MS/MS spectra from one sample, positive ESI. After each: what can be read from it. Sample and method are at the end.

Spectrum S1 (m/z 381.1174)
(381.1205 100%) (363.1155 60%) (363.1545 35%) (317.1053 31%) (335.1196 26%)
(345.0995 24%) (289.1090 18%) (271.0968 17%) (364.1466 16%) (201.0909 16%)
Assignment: Ion formula probably C18H21O9+. Possibly formed in the source. It comes off at 157 s.

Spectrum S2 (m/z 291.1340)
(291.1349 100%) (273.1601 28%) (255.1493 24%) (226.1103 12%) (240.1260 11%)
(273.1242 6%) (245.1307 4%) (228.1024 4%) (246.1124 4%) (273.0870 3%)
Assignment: Ion formula probably C15H19N2O4+. It comes off at 158 s.

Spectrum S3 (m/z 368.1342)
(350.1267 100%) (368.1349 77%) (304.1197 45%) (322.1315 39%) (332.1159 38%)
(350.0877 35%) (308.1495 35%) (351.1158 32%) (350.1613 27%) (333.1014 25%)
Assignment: The ion is C17H22NO8+. It comes off at 158 s.

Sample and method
Source given for the study: environmental samples
Mass spectrometer: Q Exactive
Preparation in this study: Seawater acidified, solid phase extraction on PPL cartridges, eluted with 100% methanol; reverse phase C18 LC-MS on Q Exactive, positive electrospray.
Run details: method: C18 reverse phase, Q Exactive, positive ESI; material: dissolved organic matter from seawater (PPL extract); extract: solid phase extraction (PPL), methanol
Project: Lab ETNP 2017 and 2018
